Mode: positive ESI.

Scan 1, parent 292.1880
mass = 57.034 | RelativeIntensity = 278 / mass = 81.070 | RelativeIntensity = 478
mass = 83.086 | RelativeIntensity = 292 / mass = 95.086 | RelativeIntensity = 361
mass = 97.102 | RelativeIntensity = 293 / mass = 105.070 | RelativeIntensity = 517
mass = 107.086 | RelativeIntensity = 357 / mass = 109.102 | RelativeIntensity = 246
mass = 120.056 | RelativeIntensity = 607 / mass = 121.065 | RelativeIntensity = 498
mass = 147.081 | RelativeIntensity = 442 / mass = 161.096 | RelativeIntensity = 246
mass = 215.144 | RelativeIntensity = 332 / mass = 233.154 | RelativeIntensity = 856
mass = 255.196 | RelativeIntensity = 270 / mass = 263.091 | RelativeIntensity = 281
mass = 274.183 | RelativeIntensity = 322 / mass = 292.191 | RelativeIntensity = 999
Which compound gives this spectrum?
Fragments with one fitting formula: 109.102 C8H13+, 107.086 C8H11+, 97.102 C7H13+, 95.086 C7H11+, 83.086 C6H11+, 81.070 C6H9+, 57.034 C3H5O+. Formula: undetermined. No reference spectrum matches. It comes off at 3.1 min.

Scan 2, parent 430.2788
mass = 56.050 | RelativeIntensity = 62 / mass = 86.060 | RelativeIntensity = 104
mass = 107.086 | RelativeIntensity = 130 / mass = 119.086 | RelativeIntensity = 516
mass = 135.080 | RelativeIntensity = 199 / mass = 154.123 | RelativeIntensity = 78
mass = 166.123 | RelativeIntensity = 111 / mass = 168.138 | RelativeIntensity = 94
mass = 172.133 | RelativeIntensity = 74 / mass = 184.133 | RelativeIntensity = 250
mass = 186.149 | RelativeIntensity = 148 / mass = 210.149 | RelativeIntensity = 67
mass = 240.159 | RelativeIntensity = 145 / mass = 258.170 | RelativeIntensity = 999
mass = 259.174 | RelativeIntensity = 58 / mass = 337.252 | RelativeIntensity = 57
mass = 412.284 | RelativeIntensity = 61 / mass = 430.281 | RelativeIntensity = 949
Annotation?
Ion formula probably C22H40NO7+. A better scan would help confirm this. Estimated probability 0.70. It comes off at 3.1 min.
Annotated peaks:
- 56.050 C3H6N+
- 86.060 C4H8NO+
- 107.086 C8H11+
- 119.086 C9H11+
- 135.080 C9H11O+
- 154.123 C9H16NO+
- 166.123 C10H16NO+
- 168.138 C10H18NO+
- 172.133 C9H18NO2+
- 184.133 C10H18NO2+
- 186.149 C10H20NO2+
- 210.149 C12H20NO2+
- 240.159 C13H22NO3+
- 258.170 C13H24NO4+
- 430.281 C22H40NO7+ (precursor)

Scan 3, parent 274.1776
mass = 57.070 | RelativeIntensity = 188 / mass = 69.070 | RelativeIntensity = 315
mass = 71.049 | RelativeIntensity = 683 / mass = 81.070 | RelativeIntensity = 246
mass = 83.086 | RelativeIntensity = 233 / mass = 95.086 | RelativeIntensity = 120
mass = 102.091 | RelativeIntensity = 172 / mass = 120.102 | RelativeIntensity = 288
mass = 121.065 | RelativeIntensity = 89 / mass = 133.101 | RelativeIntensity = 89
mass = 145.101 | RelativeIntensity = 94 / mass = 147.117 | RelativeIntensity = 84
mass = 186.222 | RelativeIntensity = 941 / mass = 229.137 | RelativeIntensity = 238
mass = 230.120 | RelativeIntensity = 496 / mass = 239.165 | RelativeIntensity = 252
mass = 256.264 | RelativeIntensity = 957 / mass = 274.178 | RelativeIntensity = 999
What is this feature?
Composition C15H25NNaO2+; not identified further. Another ion of the same compound would help confirm this. It comes off at 3.1 min.

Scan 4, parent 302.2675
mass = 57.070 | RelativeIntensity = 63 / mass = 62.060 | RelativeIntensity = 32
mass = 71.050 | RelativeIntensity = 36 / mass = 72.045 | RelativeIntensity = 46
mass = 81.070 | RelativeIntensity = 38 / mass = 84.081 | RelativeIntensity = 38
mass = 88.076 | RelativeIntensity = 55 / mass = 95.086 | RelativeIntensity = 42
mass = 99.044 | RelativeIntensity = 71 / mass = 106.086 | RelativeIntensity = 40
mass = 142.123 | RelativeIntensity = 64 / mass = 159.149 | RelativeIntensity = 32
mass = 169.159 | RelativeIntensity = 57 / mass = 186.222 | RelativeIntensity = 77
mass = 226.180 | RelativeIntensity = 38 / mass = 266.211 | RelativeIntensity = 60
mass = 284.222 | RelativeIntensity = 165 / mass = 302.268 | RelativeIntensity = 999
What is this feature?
Ion formula probably C17H36NO3+. A better scan would help confirm this. Estimated probability 0.57. It comes off at 3.1 min.
Annotated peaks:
- 57.070 C4H9+
- 62.060 C2H8NO+
- 71.050 C4H7O+
- 72.045 C3H6NO+
- 81.070 C6H9+
- 84.081 C5H10N+
- 88.076 C4H10NO+
- 95.086 C7H11+
- 99.044 C5H7O2+
- 106.086 C4H12NO2+
- 142.123 C8H16NO+
- 169.159 C11H21O+
- 186.222 C12H28N+
- 302.268 C17H36NO3+ (precursor)

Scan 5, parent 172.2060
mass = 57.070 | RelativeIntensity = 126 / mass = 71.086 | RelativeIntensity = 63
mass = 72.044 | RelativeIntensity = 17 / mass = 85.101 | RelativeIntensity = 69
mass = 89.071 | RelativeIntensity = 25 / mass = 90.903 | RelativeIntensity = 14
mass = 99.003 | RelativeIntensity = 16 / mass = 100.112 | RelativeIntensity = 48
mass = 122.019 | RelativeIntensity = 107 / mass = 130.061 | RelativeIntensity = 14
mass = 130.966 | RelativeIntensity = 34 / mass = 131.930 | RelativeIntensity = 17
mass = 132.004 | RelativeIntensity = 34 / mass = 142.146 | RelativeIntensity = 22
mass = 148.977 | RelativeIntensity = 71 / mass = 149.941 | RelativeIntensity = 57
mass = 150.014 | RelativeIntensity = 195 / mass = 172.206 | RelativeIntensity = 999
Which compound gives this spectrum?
Ion formula probably C11H26N+. It comes off at 3.1 min.

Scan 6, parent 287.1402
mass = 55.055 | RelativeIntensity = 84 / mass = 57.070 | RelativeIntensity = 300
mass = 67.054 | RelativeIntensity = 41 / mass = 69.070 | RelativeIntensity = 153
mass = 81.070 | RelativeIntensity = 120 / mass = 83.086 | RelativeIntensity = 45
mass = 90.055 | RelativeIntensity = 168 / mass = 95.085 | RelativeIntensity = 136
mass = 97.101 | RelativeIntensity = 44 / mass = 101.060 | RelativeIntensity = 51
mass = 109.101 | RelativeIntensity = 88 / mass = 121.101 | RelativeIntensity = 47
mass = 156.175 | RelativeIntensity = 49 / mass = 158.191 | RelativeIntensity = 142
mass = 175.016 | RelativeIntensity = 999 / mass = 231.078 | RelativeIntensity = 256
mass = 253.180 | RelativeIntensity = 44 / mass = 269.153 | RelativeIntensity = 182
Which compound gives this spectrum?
Ion formula probably C14H24O4P+. Estimated probability 0.58. It comes off at 3.2 min.
Annotated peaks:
- 55.055 C4H7+
- 57.070 C4H9+
- 67.054 C5H7+
- 69.070 C5H9+
- 81.070 C6H9+
- 83.086 C6H11+
- 95.085 C7H11+
- 97.101 C7H13+
- 109.101 C8H13+
- 121.101 C9H13+
- 175.016 C6H8O4P+
- 231.078 C10H16O4P+ (loss of C4H8)
Structure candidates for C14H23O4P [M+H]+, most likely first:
- 2-ethylhexyl phenyl hydrogen phosphate, CCCCC(CC)COP(=O)(O)Oc1ccccc1, p=0.14
- dibutyl phenyl phosphate, CCCCOP(=O)(OCCCC)Oc1ccccc1, p=0.07
- none of these, p=0.79

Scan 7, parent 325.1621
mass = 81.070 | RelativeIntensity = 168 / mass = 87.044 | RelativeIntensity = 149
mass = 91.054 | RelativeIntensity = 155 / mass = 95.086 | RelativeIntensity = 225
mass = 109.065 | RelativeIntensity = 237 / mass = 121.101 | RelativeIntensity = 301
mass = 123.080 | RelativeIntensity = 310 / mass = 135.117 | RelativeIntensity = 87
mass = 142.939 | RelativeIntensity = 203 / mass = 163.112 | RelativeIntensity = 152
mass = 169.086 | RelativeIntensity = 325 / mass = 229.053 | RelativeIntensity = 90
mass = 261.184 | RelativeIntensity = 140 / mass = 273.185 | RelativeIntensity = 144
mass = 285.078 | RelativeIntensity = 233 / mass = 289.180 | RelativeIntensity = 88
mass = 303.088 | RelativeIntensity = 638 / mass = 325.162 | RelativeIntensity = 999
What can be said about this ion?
Fragments with one fitting formula: 163.112 C11H15O+, 135.117 C10H15+, 121.101 C9H13+, 109.065 C7H9O+, 95.086 C7H11+, 91.054 C7H7+, 87.044 C4H7O2+, 81.070 C6H9+. Formula: undetermined. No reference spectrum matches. It comes off at 3.2 min.

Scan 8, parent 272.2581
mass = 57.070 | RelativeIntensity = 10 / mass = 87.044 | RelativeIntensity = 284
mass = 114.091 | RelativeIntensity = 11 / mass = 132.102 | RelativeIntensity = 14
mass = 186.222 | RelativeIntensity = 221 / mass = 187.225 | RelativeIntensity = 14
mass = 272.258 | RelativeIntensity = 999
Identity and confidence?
[M]+ of C16H34NO2; probably 3-carboxypropyl-decyl-dimethylazanium, CCCCCCCCCC[N+](C)(C)CCCC(=O)O or a near isomer. Class: Fatty Acyls. Estimated probability 0.76. It comes off at 3.2 min.
Annotated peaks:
- 87.044 C4H7O2+
- 132.102 C6H14NO2+
- 186.222 C12H28N+ (loss of C4H6O2)
- 272.258 C16H34NO2+ (precursor)
Structure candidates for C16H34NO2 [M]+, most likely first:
- 3-carboxypropyl-decyl-dimethylazanium, CCCCCCCCCC[N+](C)(C)CCCC(=O)O, p=0.76
- none of these, p=0.24

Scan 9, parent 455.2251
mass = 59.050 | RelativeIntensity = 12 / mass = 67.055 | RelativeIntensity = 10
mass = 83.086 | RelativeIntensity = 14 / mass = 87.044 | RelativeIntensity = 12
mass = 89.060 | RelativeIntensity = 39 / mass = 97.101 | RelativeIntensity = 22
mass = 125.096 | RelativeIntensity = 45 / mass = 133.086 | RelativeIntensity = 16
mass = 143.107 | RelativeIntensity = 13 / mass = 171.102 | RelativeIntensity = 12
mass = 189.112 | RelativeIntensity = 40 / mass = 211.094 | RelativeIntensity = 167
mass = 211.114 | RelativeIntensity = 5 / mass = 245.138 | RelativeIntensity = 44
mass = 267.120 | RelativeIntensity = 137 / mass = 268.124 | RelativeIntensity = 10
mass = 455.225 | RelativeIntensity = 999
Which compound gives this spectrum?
Ion formula probably C21H36NaO9+. It comes off at 3.2 min.
Annotated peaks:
- 59.050 C3H7O+
- 67.055 C5H7+
- 83.086 C6H11+
- 87.044 C4H7O2+
- 89.060 C4H9O2+
- 97.101 C7H13+
- 125.096 C8H13O+
- 133.086 C6H13O3+
- 143.107 C8H15O2+
- 171.102 C9H15O3+
- 189.112 C9H17O4+
- 211.094 C9H16NaO4+
- 245.138 C12H21O5+
- 267.120 C12H20NaO5+
- 455.225 C21H36NaO9+ (precursor)

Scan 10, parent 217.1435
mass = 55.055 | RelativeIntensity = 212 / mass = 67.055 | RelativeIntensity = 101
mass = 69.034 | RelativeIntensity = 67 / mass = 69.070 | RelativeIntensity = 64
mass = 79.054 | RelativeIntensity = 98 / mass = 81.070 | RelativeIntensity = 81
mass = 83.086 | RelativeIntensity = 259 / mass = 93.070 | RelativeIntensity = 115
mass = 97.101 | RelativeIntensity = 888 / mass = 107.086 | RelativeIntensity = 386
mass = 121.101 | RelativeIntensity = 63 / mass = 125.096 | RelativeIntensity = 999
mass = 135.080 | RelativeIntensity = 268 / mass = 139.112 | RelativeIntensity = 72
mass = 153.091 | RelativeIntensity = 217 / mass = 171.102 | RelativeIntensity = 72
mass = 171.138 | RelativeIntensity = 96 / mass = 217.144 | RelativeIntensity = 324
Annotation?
[M+H]+ of C11H20O4; best candidate, uncertain: azelaic acid monoethyl ester, CCOC(=O)CCCCCCCC(=O)O. Estimated probability 0.54. It comes off at 3.2 min.
Annotated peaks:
- 55.055 C4H7+
- 67.055 C5H7+
- 69.034 C4H5O+
- 69.070 C5H9+
- 79.054 C6H7+
- 81.070 C6H9+
- 83.086 C6H11+
- 93.070 C7H9+
- 97.101 C7H13+
- 107.086 C8H11+
- 121.101 C9H13+ (loss of C2H8O4)
- 125.096 C8H13O+ (loss of C3H8O3)
- 135.080 C9H11O+ (loss of C2H10O3)
- 139.112 C9H15O+ (loss of C2H6O3)
- 153.091 C9H13O2+ (loss of C2H8O2)
- 171.102 C9H15O3+ (loss of C2H6O)
- 171.138 C10H19O2+ (loss of CH2O2)
- 217.144 C11H21O4+ (precursor)
Structure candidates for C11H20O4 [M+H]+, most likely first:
- azelaic acid monoethyl ester, CCOC(=O)CCCCCCCC(=O)O, p=0.54
- Undecanedioic acid, O=C(O)CCCCCCCCCC(=O)O, p=0.03
- none of these, p=0.43

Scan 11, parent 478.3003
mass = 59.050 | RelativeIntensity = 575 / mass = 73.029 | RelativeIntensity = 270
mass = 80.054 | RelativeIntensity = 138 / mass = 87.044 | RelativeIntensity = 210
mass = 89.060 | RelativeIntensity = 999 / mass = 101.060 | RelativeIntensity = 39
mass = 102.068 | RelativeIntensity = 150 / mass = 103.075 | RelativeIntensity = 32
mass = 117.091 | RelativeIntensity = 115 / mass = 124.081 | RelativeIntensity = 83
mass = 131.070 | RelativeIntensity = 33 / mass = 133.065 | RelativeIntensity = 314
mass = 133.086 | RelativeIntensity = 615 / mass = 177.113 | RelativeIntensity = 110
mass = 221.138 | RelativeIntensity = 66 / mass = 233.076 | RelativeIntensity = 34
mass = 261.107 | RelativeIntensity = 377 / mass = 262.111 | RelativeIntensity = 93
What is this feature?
Likely formula C23H40O9 ([M+NH4]+, ion C23H44NO9+). A better scan would help confirm this. Estimated probability 0.79. It comes off at 3.2 min.
Annotated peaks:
- 59.050 C3H7O+
- 73.029 C3H5O2+
- 87.044 C4H7O2+
- 89.060 C4H9O2+
- 117.091 C6H13O2+
- 133.065 C9H9O+
- 133.086 C6H13O3+
- 177.113 C8H17O4+
- 221.138 C10H21O5+

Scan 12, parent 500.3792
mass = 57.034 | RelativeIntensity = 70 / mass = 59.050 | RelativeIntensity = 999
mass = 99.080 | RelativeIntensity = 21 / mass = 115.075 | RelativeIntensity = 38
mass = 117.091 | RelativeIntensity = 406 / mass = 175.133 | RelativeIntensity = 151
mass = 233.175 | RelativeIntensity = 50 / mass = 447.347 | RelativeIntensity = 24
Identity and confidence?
Likely PPG (8), CC(O)COC(C)COC(C)COC(C)COC(C)COC(C)COC(C)COC(C)CO (C24H50O9, [M+NH4]+). Class: Organooxygen compounds. Estimated probability 0.72. It comes off at 3.2 min.
Annotated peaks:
- 57.034 C3H5O+
- 59.050 C3H7O+
- 117.091 C6H13O2+
- 175.133 C9H19O3+
- 233.175 C12H25O4+
Structure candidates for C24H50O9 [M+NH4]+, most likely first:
- PPG (8), CC(O)COC(C)COC(C)COC(C)COC(C)COC(C)COC(C)COC(C)CO, p=0.72
- CC(O)COC(C)COC(C)COC(C)COCC(C)OCC(C)OCC(C)OCC(C)O, p=0.06
- none of these, p=0.22

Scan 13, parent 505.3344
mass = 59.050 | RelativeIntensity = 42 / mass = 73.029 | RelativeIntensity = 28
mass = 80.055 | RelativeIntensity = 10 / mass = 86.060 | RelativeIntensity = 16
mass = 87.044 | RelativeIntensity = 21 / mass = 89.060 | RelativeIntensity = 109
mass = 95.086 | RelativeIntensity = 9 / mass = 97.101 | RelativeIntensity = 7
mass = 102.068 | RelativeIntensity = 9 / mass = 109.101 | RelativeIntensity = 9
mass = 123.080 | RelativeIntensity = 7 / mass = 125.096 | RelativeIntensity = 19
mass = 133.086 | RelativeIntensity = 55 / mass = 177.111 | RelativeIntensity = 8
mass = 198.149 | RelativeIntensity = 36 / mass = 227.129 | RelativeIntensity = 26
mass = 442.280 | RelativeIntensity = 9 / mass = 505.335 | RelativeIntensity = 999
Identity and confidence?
Likely PPG (8), CC(O)COC(C)COC(C)COC(C)COC(C)COC(C)COC(C)COC(C)CO (C24H50O9, [M+Na]+). Class: Organooxygen compounds. Another ion of the same compound would help confirm this. Estimated probability 0.72. It comes off at 3.2 min.
Annotated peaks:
- 59.050 C3H7O+
- 73.029 C3H5O2+
- 87.044 C4H7O2+
- 89.060 C4H9O2+
- 95.086 C7H11+
- 97.101 C7H13+
- 109.101 C8H13+
- 123.080 C8H11O+
- 125.096 C8H13O+
- 133.086 C6H13O3+
- 177.111 C8H17O4+
- 227.129 C12H19O4+
- 505.335 C24H50NaO9+ (precursor)

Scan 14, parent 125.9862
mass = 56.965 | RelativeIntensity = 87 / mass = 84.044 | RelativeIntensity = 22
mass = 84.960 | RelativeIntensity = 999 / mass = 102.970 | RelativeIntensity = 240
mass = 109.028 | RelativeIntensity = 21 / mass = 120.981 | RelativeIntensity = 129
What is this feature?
Reads as calcium adduct ion (CaC3H4NO2+). Estimated probability 0.65. It comes off at 3.2 min.

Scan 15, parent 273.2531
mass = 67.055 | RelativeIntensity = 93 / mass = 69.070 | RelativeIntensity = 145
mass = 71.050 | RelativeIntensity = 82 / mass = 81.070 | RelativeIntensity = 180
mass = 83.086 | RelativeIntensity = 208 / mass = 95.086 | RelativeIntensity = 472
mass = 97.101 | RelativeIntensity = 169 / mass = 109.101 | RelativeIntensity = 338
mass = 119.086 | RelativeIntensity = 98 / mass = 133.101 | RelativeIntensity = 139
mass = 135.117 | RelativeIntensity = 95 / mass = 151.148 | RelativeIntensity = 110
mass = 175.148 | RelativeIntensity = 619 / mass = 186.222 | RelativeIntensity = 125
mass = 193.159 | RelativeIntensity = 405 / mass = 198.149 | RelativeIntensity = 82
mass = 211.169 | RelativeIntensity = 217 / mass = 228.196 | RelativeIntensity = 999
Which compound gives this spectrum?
Precursor loses C2H7N to 228.196. Fragments with one fitting formula: 97.101 C7H13+, 83.086 C6H11+, 71.050 C4H7O+, 69.070 C5H9+, 67.055 C5H7+. Ranked ion formulas (unconfirmed): C15H33N2O2+ (69% of fragment height). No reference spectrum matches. It comes off at 3.3 min.

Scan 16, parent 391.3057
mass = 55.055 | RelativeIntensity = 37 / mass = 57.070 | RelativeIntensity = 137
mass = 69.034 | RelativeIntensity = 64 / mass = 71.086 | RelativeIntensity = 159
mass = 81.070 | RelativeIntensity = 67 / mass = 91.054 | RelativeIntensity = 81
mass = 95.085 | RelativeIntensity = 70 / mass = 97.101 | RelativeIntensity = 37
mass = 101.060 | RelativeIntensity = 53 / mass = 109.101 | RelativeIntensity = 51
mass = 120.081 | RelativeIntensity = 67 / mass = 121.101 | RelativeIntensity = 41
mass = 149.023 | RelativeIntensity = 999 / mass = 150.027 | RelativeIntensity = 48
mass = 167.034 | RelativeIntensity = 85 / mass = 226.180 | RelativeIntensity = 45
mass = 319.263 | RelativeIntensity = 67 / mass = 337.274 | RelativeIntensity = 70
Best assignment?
Likely formula C21H42O6 ([M+H]+, ion C21H43O6+). It comes off at 3.3 min.

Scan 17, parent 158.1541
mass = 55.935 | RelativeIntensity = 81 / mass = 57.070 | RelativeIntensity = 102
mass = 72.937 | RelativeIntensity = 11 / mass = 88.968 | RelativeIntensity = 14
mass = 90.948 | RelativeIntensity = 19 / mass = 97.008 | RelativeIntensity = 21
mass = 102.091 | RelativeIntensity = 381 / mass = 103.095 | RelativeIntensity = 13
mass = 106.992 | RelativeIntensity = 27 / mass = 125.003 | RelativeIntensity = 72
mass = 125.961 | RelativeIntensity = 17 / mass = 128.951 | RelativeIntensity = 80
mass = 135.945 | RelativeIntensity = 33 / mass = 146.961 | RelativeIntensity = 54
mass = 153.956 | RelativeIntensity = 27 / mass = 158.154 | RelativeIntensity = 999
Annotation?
Likely formula C9H19NO ([M+H]+, ion C9H20NO+). Estimated probability 0.89. It comes off at 3.3 min.
Annotated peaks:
- 57.070 C4H9+
- 102.091 C5H12NO+ (loss of C4H8)
- 158.154 C9H20NO+ (precursor)
Structure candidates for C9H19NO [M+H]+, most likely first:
- 3-methyl-N-(2-methylpropyl)butanamide, CC(C)CNC(=O)CC(C)C, p=0.06
- N-(2-methylpropyl)pentanamide, CCCCC(=O)NCC(C)C, p=0.06
- N,N-dibutylformamide, CCCCN(C=O)CCCC, p=0.05
- none of these, p=0.83

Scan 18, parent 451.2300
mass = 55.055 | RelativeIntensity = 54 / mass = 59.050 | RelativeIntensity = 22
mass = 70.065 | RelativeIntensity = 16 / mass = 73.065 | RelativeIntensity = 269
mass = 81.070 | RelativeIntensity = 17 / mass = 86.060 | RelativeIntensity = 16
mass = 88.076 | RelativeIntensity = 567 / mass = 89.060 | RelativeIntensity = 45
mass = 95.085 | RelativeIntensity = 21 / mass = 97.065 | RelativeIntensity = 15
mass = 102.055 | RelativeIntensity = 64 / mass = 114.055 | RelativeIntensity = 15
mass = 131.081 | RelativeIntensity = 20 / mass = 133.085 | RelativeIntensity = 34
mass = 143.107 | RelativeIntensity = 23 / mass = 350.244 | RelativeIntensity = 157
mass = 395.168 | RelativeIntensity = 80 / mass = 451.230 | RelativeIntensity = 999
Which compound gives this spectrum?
Ion formula probably C22H36NaO8+. A better scan would help confirm this. It comes off at 3.3 min.

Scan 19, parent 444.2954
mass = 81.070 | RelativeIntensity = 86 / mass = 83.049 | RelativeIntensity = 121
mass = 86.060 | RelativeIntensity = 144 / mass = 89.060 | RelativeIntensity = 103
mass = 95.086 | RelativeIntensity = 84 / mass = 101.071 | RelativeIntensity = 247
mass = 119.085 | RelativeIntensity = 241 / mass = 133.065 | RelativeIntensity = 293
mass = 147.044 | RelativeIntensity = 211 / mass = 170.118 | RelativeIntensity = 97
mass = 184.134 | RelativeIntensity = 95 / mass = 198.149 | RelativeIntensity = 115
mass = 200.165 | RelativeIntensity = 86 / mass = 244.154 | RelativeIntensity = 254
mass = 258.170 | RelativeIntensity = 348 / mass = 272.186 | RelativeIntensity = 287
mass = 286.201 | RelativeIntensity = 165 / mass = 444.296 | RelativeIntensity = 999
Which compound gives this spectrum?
Ion formula probably C23H42NO7+. Estimated probability 0.61. It comes off at 3.3 min.
Annotated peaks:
- 81.070 C6H9+
- 83.049 C5H7O+
- 86.060 C4H8NO+
- 89.060 C4H9O2+
- 95.086 C7H11+
- 119.085 C9H11+
- 133.065 C9H9O+
- 147.044 C9H7O2+
- 170.118 C9H16NO2+
- 184.134 C10H18NO2+
- 198.149 C11H20NO2+
- 200.165 C11H22NO2+
- 244.154 C12H22NO4+
- 258.170 C13H24NO4+
- 272.186 C14H26NO4+
- 286.201 C15H28NO4+
- 444.296 C23H42NO7+ (precursor)

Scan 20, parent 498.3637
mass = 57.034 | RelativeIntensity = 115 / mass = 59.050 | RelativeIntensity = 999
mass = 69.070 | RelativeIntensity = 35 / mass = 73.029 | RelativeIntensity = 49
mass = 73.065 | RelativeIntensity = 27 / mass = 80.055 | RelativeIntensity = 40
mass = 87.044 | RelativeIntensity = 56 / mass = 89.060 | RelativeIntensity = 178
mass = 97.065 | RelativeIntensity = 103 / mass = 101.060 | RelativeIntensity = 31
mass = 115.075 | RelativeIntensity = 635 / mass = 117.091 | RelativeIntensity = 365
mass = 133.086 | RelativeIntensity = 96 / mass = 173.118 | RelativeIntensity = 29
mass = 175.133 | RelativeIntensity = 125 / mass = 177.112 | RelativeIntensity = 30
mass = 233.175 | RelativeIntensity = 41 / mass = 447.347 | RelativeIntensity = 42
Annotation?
Likely formula C24H48O9 ([M+NH4]+, ion C24H52NO9+). Class: Organooxygen compounds. Estimated probability 0.86. It comes off at 3.3 min.
Annotated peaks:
- 57.034 C3H5O+
- 59.050 C3H7O+
- 73.029 C3H5O2+
- 87.044 C4H7O2+
- 89.060 C4H9O2+
- 97.065 C6H9O+
- 115.075 C6H11O2+
- 117.091 C6H13O2+
- 133.086 C6H13O3+
- 175.133 C9H19O3+
- 233.175 C12H25O4+

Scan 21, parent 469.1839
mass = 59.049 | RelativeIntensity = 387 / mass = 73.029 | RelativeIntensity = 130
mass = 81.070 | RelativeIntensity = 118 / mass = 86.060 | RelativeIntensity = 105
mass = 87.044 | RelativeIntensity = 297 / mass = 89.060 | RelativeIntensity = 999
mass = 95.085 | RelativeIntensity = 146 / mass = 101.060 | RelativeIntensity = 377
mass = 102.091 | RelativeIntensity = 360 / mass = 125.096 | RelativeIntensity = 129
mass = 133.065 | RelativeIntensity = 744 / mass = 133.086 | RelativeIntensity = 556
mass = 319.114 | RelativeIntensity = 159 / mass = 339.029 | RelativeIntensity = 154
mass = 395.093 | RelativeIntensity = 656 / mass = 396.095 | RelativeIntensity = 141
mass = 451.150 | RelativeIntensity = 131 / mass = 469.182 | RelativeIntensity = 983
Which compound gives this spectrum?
Ion formula probably C24H30NaO8+. Estimated probability 0.57. It comes off at 3.4 min.
Annotated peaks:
- 59.049 C3H7O+
- 73.029 C3H5O2+
- 81.070 C6H9+
- 87.044 C4H7O2+
- 89.060 C4H9O2+
- 95.085 C7H11+
- 101.060 C5H9O2+
- 125.096 C8H13O+
- 133.065 C9H9O+
- 133.086 C6H13O3+
- 319.114 C15H20NaO6+
- 469.182 C24H30NaO8+ (precursor)

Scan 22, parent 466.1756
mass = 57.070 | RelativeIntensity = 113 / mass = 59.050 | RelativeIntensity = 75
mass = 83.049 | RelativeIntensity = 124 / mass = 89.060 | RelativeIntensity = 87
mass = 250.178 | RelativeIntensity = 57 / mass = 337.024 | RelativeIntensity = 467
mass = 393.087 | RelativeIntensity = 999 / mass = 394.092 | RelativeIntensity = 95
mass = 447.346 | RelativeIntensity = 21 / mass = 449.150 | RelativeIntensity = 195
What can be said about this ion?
Precursor loses NH3 to 449.150. Fragments with one fitting formula: 89.060 C4H9O2+, 83.049 C5H7O+, 59.050 C3H7O+, 57.070 C4H9+. Formula: undetermined. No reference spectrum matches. It comes off at 3.4 min.

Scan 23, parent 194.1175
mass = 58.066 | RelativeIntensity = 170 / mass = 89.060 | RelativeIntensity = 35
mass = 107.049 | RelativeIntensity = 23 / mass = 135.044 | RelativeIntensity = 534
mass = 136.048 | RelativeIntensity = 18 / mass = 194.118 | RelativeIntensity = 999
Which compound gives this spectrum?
Likely formula C11H16NO2 ([M]+, ion C11H16NO2+). Estimated probability 0.88. It comes off at 3.4 min.
Annotated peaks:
- 58.066 C3H8N+
- 107.049 C7H7O+ (loss of C4H9NO)
- 135.044 C8H7O2+ (loss of C3H9N)
- 194.118 C11H16NO2+ (precursor)
Structure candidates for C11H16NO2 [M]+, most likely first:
- (4-carboxyphenyl)methyl-trimethylazanium, C[N+](C)(C)Cc1ccc(C(=O)O)cc1, p=0.57
- (3-carboxyphenyl)methyl-trimethylazanium, C[N+](C)(C)Cc1cccc(C(=O)O)c1, p=0.06
- none of these, p=0.37

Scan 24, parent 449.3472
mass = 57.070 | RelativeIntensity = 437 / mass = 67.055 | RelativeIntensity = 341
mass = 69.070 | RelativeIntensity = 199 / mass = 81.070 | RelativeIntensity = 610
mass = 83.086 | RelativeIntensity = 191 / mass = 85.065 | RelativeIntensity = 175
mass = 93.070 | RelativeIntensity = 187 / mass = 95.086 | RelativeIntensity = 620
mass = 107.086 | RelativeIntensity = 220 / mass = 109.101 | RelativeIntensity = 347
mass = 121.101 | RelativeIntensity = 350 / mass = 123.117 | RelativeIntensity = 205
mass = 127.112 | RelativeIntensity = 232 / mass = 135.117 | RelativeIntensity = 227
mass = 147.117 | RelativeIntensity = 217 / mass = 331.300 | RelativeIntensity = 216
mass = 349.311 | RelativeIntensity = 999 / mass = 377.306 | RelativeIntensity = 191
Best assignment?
Ranked ion formulas (unconfirmed): C24H49O7+ (96% of fragment height); C25H45N4O3+ (100% of fragment height). Top candidate: [M+H]+ of C24H48O7. If C24H49O7+: main product ions: 377.306 C24H41O3+, 349.311 C23H41O2+, 331.300 C23H39O+, 147.117 C11H15+, 135.117 C10H15+, 127.112 C8H15O+, 123.117 C9H15+, 121.101 C9H13+, 109.101 C8H13+, 107.086 C8H11+, 95.086 C7H11+, 93.070 C7H9+, 85.065 C5H9O+, 83.086 C6H11+, 81.070 C6H9+, 69.070 C5H9+, 67.055 C5H7+, 57.070 C4H9+. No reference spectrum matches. It comes off at 3.4 min.

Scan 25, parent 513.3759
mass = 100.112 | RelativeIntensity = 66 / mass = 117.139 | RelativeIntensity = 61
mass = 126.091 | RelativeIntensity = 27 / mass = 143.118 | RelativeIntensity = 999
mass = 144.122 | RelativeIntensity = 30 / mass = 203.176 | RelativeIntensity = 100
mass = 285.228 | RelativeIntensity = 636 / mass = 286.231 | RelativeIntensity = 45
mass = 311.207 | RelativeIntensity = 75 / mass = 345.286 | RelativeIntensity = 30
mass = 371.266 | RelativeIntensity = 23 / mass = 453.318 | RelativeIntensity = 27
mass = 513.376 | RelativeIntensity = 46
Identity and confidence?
Ion formula probably C25H49N6O5+. Another ion of the same compound would help confirm this. Estimated probability 0.73. It comes off at 3.4 min.
Annotated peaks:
- 100.112 C6H14N+
- 117.139 C6H17N2+
- 143.118 C7H15N2O+
- 203.176 C10H23N2O2+
- 285.228 C14H29N4O2+
- 311.207 C15H27N4O3+
- 513.376 C25H49N6O5+ (precursor)

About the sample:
Source given for the study: environmental samples
MS platform: Q Exactive
Preparation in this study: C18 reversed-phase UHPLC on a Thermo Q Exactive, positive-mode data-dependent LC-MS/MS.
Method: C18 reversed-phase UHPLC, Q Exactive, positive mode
Dataset: EMP 500 Metabolomics
Accession: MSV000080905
